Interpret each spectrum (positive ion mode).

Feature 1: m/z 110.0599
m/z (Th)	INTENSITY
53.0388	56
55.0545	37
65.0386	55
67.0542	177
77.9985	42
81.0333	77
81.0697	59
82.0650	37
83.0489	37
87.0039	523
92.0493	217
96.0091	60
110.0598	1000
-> Likely formula C6H7NO ([M+H]+, ion C6H8NO+). RT 80 s.

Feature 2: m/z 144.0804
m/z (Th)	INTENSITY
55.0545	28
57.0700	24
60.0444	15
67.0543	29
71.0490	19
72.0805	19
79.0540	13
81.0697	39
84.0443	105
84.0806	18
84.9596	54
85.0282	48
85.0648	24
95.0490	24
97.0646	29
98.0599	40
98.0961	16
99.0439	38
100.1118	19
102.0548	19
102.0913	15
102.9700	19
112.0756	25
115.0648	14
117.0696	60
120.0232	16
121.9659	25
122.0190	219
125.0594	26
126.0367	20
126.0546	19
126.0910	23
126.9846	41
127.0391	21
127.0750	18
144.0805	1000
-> Ion formula probably C10H10N+. The call may need more than this one scan. RT 79 s.

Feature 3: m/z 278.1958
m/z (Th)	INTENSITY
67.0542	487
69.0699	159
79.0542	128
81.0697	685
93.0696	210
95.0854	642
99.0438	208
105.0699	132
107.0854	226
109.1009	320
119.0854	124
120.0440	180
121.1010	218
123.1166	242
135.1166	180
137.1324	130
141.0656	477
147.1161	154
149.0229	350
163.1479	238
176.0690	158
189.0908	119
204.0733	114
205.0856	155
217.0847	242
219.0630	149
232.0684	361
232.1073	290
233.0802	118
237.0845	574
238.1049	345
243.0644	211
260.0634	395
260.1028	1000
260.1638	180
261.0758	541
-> Small ions: 69.0699 C5H9+, 67.0542 C5H7+. RT 85 s.

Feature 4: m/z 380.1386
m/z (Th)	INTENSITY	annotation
59.0605	27	C2H7N2+
60.0558	67
91.0541	234	C7H7+ benzyl/tropylium
132.0805	599	C9H10N+
160.0279	61
226.0370	41
323.1168	206	C22H15N2O+ (C2H3NO lost)
380.1377	1000	precursor
-> Likely Benzomalvin B, CN1C(=O)c2ccccc2-n2c(nc3ccccc3c2=O)C1=Cc1ccccc1 (C24H17N3O2, [M+H]+). Class: Pyrimidodiazepines. Estimated probability 0.71. RT 80 s.
Chance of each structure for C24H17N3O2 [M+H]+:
  71% Benzomalvin B, CN1C(=O)c2ccccc2-n2c(nc3ccccc3c2=O)C1=Cc1ccccc1
  29% not listed

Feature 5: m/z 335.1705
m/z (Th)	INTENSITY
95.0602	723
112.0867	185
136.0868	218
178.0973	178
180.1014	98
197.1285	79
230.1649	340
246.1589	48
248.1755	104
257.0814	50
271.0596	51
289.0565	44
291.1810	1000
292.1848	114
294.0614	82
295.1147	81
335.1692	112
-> Neutral losses: CO2 to 291.1810. Small ions: 136.0868 C7H10N3+, 112.0867 C5H10N3+, 95.0602 C5H7N2+. Tentative formulas, best first: C16H23N4O4+ 0.44. RT 84 s.

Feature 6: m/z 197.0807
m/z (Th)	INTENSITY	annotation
57.0700	57	C4H9+
81.0697	199	C6H9+
83.0125	84	C4H3O2+
86.0962	57
97.0282	127	C5H5O2+
100.0391	96
109.0646	233	C7H9O+ (C3H4O3 lost)
111.0802	151	C7H11O+ (C3H2O3 lost)
115.0387	169	C5H7O3+ (C5H6O lost)
124.0391	63
125.0230	497	C6H5O3+ (C4H8O lost)
125.0594	332	C7H9O2+ (C3H4O2 lost)
125.0958	54	C8H13O+ (C2O3 lost)
127.0387	55	C6H7O3+ (C4H6O lost)
133.0645	72	C9H9O+ (CH2O2 + H2O lost)
135.0802	96	C9H11O+ (CH2O3 lost)
136.0390	890
137.0433	132
137.0594	554	C8H9O2+ (C2H4O2 lost)
138.0910	72
139.0387	360	C7H7O3+ (C3H6O lost)
139.0750	247	C8H11O2+ (C2H2O2 lost)
142.0495	446
143.0336	54	C6H7O4+ (C4H6 lost)
151.0751	78	C9H11O2+ (CH2O2 lost)
153.0906	1000	C9H13O2+ (CO2 lost)
154.0495	172
156.1016	115
169.0966	75
171.1011	87
178.0495	258
178.0855	80
179.0528	52
180.1015	297
181.0855	469
197.0804	717	precursor
-> Likely formula C10H12O4 ([M+H]+, ion C10H13O4+). Estimated probability 0.89. RT 82 s.

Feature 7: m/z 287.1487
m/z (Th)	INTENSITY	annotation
69.0335	69	C4H5O+
113.0595	1000	C6H9O2+
142.1224	88
158.0599	42
165.0543	96
222.9880	41
224.0000	106
228.0485	46
241.0012	86
247.0145	49
-> [M+H]+ of C14H22O6; best candidate, uncertain: C=C(C)C(=O)OCCOCCOCCOC(=O)C(=C)C. Estimated probability 0.66. RT 83 s.
Chance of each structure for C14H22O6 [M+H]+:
  66% C=C(C)C(=O)OCCOCCOCCOC(=O)C(=C)C
  34% not listed

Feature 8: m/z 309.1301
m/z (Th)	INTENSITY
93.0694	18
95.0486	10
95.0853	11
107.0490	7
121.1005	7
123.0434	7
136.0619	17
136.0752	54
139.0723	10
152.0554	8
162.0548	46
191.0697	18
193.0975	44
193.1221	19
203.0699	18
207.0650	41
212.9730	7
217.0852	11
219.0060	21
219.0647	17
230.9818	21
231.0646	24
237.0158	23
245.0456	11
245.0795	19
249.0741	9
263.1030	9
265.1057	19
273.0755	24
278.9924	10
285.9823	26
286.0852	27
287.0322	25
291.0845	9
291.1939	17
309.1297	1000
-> Ion formula probably C14H22NaO6+. A better scan would help confirm this. RT 85 s.

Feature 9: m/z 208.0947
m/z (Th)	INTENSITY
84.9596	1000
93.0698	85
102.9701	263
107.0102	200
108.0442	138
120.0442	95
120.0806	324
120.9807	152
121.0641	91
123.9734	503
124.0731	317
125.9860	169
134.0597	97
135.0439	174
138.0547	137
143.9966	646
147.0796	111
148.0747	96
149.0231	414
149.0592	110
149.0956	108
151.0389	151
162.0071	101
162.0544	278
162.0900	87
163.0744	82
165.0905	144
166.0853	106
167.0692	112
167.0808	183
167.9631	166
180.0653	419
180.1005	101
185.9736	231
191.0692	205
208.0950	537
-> Ion formula probably C9H15NNaO3+. The call may need more than this one scan. Much of the strong signal is not assigned to this ion. RT 79 s.

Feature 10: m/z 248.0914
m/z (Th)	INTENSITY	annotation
56.9649	71
60.0444	78	C2H6NO+
69.0697	103	C5H9+
81.0696	71	C6H9+
83.0489	61	C5H7O+
86.0963	199
97.0284	109	C5H5O2+
97.0644	92	C6H9O+
109.1006	67
116.1066	72
119.0852	66	C9H11+
120.0803	61	C8H10N+
124.0727	57
145.1006	69	C11H13+
170.0809	633
171.0833	69
175.0746	88	C11H11O2+ (C2H3NO2 lost)
177.0903	65	C11H13O2+ (C2HNO2 lost)
184.0761	126	C12H10NO+ (CH2O2 + H2O lost)
186.0911	314	C12H12NO+ (CH2O3 lost)
187.1480	60
191.0691	84	C11H11O3+ (C2H3NO lost)
202.0858	59	C12H12NO2+ (CH2O2 lost)
203.0691	88	C12H11O3+ (CH3NO lost)
205.0848	140	C12H13O3+ (HNCO lost)
207.0643	199	C11H11O4+ (C2H3N lost)
208.0943	133
216.0706	300
221.0809	124	C12H13O4+ (HCN lost)
225.0752	102
226.0384	64
230.0802	283	C13H12NO3+ (H2O lost)
231.0644	108	C13H11O4+ (NH3 lost)
244.0485	276
246.0636	70
248.0906	1000	precursor
-> Composition C13H14NO4+; not identified further. A better scan would help confirm this. Estimated probability 0.94. RT 77 s.

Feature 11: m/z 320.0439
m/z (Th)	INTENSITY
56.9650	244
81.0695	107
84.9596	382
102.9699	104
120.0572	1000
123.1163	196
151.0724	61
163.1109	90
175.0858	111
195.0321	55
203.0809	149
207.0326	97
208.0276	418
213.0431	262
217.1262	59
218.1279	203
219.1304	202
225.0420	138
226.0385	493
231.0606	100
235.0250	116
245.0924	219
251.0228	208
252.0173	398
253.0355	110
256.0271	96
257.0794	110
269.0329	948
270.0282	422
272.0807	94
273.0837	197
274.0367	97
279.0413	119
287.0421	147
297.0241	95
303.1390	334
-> Probably not a sample metabolite as such: calcium adduct ion, CaC10H17N2O5Cl+. Estimated probability 0.51. RT 86 s.

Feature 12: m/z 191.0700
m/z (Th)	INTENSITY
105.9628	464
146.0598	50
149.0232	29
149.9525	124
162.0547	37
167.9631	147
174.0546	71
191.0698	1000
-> Ion formula probably C11H11O3+. A better scan would help confirm this. RT 82 s.

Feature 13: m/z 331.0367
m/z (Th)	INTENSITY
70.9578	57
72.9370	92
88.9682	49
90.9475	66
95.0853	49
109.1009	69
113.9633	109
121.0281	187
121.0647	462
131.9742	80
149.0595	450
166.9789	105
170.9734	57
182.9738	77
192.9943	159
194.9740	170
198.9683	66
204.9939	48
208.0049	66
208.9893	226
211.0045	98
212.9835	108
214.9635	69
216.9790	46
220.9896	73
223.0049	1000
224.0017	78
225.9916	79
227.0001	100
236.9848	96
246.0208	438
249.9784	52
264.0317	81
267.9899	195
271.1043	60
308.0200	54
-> Reads as metal adduct ion. Estimated probability 0.55. RT 85 s.

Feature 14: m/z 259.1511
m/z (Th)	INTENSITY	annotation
151.0724	196
165.0880	1000	C6H9N6+ (C3H10O3 lost)
195.0986	625	C7H11N6O+ (C2H8O2 lost)
196.0971	58
203.0697	55
214.1071	75
227.1246	179	C8H15N6O2+ (CH4O lost)
231.0648	180
-> Ion formula probably C9H19N6O3+. A better scan would help confirm this. Estimated probability 0.73. RT 79 s.
Chance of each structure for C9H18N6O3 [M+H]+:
  21% COCNc1nc(NCOC)nc(NCOC)n1
  5% COCNc1nc(N)nc(N(COC)COC)n1
  4% 4-N,5-N,6-N-tris(methoxymethyl)triazine-4,5,6-triamine, COCNc1nnnc(NCOC)c1NCOC
  70% not listed

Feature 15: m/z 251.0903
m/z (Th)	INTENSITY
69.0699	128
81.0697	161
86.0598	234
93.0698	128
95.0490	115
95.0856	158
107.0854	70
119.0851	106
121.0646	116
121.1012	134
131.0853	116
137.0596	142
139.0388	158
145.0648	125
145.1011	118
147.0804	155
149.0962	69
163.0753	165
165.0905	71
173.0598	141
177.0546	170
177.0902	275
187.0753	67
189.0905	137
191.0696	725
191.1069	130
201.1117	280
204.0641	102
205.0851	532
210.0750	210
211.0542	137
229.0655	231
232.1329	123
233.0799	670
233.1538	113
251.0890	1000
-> Neutral losses: H2O to 233.0799, CH2O2 to 205.0851, C2H4O2 to 191.0696, C2H2O3 to 177.0902. Small ions: 149.0962 C10H13O+, 145.1011 C11H13+, 139.0388 C7H7O3+, 137.0596 C8H9O2+, 131.0853 C10H11+, 121.0646 C8H9O+, 119.0851 C9H11+, 107.0854 C8H11+, 95.0856 C7H11+, 95.0490 C6H7O+, 93.0698 C7H9+, 86.0598 C4H8NO+, 81.0697 C6H9+, 69.0699 C5H9+. RT 81 s.

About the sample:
Species: Alternaria
MS platform: Q Exactive
Material: fungal culture extract
Method: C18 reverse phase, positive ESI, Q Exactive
Extract: ethyl acetate
Time: 3 weeks
Title: Chemical and Genetic Fungal Diversity
Keywords: LCMS, ALTERNARIA
MassIVE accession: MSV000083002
